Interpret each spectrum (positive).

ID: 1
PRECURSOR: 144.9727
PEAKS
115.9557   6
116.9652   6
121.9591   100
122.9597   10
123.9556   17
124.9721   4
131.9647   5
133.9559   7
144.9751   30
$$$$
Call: Likely inorganic or metal-containing ion. (p = 0.80). Retention time: 9.1 min.

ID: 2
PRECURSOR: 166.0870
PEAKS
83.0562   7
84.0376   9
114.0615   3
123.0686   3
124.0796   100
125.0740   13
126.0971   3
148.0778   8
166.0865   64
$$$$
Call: Ion formula probably C9H12NO2+. This scan alone may not settle the call. Some main peaks are unassigned, so the spectrum may be mixed. Retention time: 9.1 min.

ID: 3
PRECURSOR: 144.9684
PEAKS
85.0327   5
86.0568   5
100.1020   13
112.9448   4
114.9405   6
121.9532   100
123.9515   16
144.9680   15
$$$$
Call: Likely inorganic or metal-containing ion. (p = 0.80). Retention time: 8.6 min.

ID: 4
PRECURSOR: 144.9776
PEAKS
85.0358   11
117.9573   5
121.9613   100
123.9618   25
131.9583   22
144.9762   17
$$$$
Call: Likely inorganic or metal-containing ion. (p = 0.80). Retention time: 9.6 min.

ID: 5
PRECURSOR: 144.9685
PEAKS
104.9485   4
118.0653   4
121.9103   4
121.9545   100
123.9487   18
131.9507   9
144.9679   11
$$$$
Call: Likely inorganic or metal-containing ion. (p = 0.80). Retention time: 8.6 min.

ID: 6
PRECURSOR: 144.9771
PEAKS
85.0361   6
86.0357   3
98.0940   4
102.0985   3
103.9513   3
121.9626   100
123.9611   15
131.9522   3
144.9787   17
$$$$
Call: Likely inorganic or metal-containing ion. (p = 0.80). Retention time: 9.6 min.

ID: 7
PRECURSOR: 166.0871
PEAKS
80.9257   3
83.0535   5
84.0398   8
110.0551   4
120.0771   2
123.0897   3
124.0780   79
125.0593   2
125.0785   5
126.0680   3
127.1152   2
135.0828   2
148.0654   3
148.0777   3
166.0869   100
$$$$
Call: Ion formula probably C9H12NO2+. This scan alone may not settle the call. Retention time: 9.0 min.

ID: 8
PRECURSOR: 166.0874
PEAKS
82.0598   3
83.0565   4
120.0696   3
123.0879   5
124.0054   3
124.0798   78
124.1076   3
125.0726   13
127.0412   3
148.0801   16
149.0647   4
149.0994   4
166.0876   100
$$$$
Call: Composition C9H12NO2+; not identified further. This scan alone may not settle the call. Retention time: 9.1 min.

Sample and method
Study organism: Escherichia coli
Acquired on: maXis 4G
Preparation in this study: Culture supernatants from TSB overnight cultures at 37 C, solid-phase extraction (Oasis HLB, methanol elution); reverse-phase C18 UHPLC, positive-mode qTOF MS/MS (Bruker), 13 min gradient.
Material: culture supernatant
Medium: tryptic soy broth
Extract: solid-phase extraction, methanol eluate
Title: AMG Bloom Attack
